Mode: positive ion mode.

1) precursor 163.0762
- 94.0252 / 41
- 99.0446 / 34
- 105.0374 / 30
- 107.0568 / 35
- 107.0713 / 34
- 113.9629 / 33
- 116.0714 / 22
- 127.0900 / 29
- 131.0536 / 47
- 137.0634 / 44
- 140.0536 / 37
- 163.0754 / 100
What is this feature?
Best ion formula, uncertain: C10H11O2+. A better scan would help confirm this. Some main peaks are unassigned, so the spectrum may be mixed. Retention 4.1 min.

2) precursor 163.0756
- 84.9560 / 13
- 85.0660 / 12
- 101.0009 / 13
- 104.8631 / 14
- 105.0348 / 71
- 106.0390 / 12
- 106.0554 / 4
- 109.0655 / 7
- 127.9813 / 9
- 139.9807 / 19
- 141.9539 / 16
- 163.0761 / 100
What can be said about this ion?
Best ion formula, uncertain: C10H11O2+. Retention 4.2 min.

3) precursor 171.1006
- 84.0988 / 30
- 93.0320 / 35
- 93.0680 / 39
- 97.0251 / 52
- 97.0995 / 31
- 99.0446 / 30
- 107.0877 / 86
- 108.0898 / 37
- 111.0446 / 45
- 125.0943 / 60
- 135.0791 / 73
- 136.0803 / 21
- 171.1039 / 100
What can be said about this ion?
Precursor loses 2 H2O to 135.0791, CH2O2 to 125.0943, C2H2O3 to 97.0995. Small ions: 111.0446 C6H7O2+, 99.0446 C5H7O2+. No confident formula. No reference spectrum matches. Retention 4.2 min.

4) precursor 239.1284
- 105.0332 / 37 C7H5O+
- 105.0749 / 11
- 106.0369 / 6
- 108.0505 / 5
- 117.0866 / 7
- 120.9054 / 3
- 163.0761 / 100 C10H11O2+
- 163.8293 / 3
- 164.0819 / 9
- 173.0495 / 6
- 177.0182 / 5
- 198.9980 / 6
- 231.0594 / 5
Annotation?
Likely formula C13H18O4 ([M+H]+, ion C13H19O4+). Likely class: Benzene and substituted derivatives. A better scan would help confirm this. (p = 0.93). Retention 4.2 min.
Chance of each structure for C13H18O4 [M+H]+: 1-(2-hydroxypropoxy)propan-2-yl benzoate, CC(O)COCC(C)OC(=O)c1ccccc1, p=17%; 1-(1-hydroxypropan-2-yloxy)propan-2-yl benzoate, CC(CO)OCC(C)OC(=O)c1ccccc1, p=8%; 2-(2-hydroxypropoxy)propyl benzoate, CC(O)COC(C)COC(=O)c1ccccc1, p=8%; 3-(3-hydroxypropoxy)propyl benzoate, O=C(OCCCOCCCO)c1ccccc1, p=5%; 2-(1-hydroxypropan-2-yloxy)propyl benzoate, CC(CO)OC(C)COC(=O)c1ccccc1, p=4%; not listed, p=58%

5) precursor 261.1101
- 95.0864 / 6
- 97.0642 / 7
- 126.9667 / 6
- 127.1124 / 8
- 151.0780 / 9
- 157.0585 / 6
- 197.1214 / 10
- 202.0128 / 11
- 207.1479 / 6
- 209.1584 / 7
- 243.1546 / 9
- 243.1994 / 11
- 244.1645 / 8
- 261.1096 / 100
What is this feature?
Best ion formula, uncertain: C13H18NaO4+. A better scan would help confirm this. Retention 4.2 min.

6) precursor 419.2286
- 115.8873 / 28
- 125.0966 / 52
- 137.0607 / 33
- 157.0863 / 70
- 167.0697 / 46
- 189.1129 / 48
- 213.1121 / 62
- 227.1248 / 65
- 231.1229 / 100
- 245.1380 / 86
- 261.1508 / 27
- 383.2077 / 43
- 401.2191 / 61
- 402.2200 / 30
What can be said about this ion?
Best ion formula, uncertain: C20H35O9+. A better scan would help confirm this. Retention 4.2 min.

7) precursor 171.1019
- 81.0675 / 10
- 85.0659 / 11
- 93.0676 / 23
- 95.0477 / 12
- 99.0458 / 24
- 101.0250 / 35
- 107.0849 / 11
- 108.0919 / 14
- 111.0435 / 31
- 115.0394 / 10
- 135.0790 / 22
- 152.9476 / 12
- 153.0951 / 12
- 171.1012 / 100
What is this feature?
Ion formula C9H15O3+; adduct and structure open. A better scan would help confirm this. Retention 4.2 min.

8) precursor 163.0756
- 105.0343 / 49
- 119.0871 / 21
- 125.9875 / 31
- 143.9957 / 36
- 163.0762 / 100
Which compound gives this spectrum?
Ion formula C10H11O2+; adduct and structure open. A better scan would help confirm this. Retention 4.2 min.

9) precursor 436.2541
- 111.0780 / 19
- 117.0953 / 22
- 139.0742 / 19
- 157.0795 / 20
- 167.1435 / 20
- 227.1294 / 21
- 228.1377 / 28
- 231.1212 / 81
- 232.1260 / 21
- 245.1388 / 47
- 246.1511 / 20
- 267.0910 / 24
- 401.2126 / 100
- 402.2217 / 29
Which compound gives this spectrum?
Ion formula C20H38NO9+; adduct and structure open. A better scan would help confirm this. Retention 4.2 min.

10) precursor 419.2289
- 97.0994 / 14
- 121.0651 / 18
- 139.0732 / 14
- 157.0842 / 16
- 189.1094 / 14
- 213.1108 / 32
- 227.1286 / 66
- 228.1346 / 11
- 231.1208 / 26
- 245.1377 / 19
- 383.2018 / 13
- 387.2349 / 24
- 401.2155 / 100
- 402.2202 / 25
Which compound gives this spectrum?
Best ion formula, uncertain: C20H35O9+. A better scan would help confirm this. Retention 4.2 min.

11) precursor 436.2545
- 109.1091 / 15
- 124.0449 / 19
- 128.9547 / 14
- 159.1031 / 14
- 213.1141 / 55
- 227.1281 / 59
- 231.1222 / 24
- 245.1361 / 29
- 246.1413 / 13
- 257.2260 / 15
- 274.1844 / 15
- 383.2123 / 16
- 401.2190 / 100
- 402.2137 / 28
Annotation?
Ion formula C20H38NO9+; adduct and structure open. A better scan would help confirm this. Retention 4.2 min.

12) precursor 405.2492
- 97.1021 / 25 C7H13+
- 125.0968 / 32 C8H13O+
- 171.1006 / 25 C9H15O3+
- 175.0981 / 17
- 189.1125 / 42 C9H17O4+
- 217.1442 / 62 C11H21O4+
- 218.1488 / 36
- 227.1298 / 37
- 235.1143 / 13
- 245.1377 / 100 C12H21O5+
- 369.2265 / 43 C20H33O6+
- 371.2085 / 22
- 387.2417 / 46
- 388.2420 / 24
Identity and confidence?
Best ion formula, uncertain: C20H37O8+. (p = 0.57). Retention 4.2 min.

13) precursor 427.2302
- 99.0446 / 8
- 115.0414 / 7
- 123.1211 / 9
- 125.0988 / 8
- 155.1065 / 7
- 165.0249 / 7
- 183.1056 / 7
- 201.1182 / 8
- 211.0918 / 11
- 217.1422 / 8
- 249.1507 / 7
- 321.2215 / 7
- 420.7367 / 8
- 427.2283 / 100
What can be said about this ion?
Ion formula C20H36NaO8+; adduct and structure open. Another ion of the same compound would help confirm this. Retention 4.2 min.

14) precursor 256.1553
- 86.1033 / 10
- 89.0575 / 9
- 105.0331 / 38 C7H5O+
- 117.0911 / 22 C6H13O2+
- 123.0462 / 16
- 132.0843 / 14
- 163.0749 / 100 C10H11O2+
- 164.0777 / 27
- 170.0761 / 11
- 181.1605 / 14
- 215.1086 / 15
- 219.1686 / 13
- 237.1856 / 12
- 239.1286 / 70 C13H19O4+
Which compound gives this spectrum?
Ion formula C13H22NO4+; adduct and structure open. A better scan would help confirm this. (p = 0.95). Retention 4.3 min.
Chance of each structure for C13H18O4 [M+NH4]+: 1-(2-hydroxypropoxy)propan-2-yl benzoate, CC(O)COCC(C)OC(=O)c1ccccc1, p=16%; not listed, p=84%

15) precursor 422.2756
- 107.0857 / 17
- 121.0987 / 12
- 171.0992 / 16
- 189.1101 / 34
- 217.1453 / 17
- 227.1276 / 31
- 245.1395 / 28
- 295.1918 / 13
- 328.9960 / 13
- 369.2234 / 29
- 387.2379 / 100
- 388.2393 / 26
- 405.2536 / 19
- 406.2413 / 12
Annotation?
Ion formula C20H40NO8+; adduct and structure open. A better scan would help confirm this. Retention 4.3 min.

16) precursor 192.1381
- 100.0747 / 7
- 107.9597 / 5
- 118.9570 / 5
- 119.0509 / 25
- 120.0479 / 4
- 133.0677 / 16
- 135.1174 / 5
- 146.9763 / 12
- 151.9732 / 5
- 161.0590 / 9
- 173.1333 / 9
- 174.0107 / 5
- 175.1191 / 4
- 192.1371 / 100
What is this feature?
Best ion formula, uncertain: C12H18NO+. Retention 4.3 min.

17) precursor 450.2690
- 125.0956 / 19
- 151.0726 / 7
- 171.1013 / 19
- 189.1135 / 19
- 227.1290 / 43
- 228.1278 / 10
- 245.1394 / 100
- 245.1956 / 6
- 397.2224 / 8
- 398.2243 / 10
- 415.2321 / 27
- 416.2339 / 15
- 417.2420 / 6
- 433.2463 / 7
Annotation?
Ion formula C21H40NO9+; adduct and structure open. A better scan would help confirm this. Retention 4.4 min.

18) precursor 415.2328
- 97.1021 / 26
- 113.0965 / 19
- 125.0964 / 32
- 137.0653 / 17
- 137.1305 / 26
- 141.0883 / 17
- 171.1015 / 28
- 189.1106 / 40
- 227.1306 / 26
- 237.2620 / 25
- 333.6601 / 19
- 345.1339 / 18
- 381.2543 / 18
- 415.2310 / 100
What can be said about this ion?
Ion formula C21H35O8+; adduct and structure open. Another ion of the same compound would help confirm this. Some main peaks are unassigned, so the spectrum may be mixed. Retention 4.4 min.

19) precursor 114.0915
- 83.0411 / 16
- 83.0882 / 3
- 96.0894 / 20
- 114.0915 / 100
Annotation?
Ion formula C6H12NO+; adduct and structure open. Retention 4.4 min.

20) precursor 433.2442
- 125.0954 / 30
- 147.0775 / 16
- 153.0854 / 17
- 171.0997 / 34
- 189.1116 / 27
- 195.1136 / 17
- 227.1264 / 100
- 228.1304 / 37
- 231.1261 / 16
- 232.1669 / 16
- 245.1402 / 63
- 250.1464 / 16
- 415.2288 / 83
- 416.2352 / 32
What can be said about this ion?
Ion formula C21H37O9+; adduct and structure open. A better scan would help confirm this. Some main peaks are unassigned, so the spectrum may be mixed. Retention 4.4 min.

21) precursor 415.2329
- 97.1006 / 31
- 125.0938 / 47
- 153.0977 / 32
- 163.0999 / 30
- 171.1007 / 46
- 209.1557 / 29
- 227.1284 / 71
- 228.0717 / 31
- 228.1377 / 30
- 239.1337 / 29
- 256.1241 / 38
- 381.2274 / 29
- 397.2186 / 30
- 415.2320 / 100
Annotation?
Best ion formula, uncertain: C21H35O8+. Some main peaks are unassigned, so the spectrum may be mixed. Retention 4.5 min.

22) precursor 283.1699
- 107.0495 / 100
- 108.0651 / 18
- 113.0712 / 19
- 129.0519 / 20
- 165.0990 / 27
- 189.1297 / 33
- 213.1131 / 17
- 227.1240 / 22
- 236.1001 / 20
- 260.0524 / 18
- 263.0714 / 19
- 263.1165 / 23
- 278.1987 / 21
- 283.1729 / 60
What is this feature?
Small ions: 108.0651 C3H10NO3+, 107.0495 C7H7O+. No confident formula. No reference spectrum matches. Retention 4.5 min.

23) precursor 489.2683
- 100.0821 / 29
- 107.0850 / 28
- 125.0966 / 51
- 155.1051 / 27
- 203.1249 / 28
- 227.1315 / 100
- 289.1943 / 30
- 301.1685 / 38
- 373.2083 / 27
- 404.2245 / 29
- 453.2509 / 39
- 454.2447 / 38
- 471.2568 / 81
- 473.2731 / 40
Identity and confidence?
Precursor loses H2O to 471.2568. Small ions: 125.0966 C8H13O+, 107.0850 C8H11+. No confident formula. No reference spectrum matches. Retention 4.5 min.

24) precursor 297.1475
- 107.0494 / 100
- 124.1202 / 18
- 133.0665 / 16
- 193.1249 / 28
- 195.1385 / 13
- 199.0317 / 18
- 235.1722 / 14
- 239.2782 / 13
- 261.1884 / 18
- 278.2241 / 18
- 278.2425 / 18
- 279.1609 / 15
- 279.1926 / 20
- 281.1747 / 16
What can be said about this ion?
Ion formula C19H21O3+; adduct and structure open. A better scan would help confirm this. Some main peaks are unassigned, so the spectrum may be mixed. Retention 4.6 min.

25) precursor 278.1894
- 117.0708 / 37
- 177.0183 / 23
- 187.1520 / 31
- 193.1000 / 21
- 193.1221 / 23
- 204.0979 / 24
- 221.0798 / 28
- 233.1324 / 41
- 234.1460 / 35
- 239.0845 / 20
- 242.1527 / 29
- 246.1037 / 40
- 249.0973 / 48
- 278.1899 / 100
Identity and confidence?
Best ion formula, uncertain: C20H24N+. A better scan would help confirm this. Some main peaks are unassigned, so the spectrum may be mixed. Retention 4.6 min.

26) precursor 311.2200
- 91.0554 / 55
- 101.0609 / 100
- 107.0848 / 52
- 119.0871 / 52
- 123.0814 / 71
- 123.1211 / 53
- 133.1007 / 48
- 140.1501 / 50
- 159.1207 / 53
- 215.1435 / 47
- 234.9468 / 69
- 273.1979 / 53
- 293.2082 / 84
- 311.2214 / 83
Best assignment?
Precursor loses H2O to 293.2082. Small ions: 133.1007 C10H13+. No confident formula. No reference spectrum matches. Retention 4.6 min.

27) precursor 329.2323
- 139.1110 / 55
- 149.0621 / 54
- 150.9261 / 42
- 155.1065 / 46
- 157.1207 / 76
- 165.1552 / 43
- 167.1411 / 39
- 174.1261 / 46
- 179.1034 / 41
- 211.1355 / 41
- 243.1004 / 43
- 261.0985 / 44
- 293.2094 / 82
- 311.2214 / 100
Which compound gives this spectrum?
Best ion formula, uncertain: C18H33O5+. Some main peaks are unassigned, so the spectrum may be mixed. Retention 4.6 min.

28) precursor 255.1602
- 109.1011 / 17 C8H13+
- 111.0468 / 9
- 123.1145 / 9
- 139.0744 / 11 C8H11O2+
- 149.1333 / 11 C11H17+
- 157.1259 / 8
- 163.0746 / 13
- 181.0990 / 9
- 191.1429 / 11 C13H19O+
- 195.1372 / 100 C12H19O2+
- 196.1409 / 16
- 233.1221 / 8
- 248.1288 / 9
- 255.1596 / 82 precursor
Annotation?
Best ion formula, uncertain: C14H23O4+. A better scan would help confirm this. (p = 0.77). Retention 4.6 min.

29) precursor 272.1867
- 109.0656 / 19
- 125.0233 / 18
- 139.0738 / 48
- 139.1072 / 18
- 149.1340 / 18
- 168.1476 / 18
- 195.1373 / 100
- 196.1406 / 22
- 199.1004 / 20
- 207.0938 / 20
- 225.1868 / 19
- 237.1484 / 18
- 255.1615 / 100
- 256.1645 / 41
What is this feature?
Best ion formula, uncertain: C14H26NO4+. A better scan would help confirm this. Retention 4.7 min.

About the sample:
Species: Homo sapiens
Mass spectrometer: maXis
Material: skin swab
Method: C18 reverse phase, ESI positive, maXis
Clinical group: healthy
Extract: ethanol-water (1:1)
Dataset: Metabolites of psoriasis vs healthy skin Pilot study
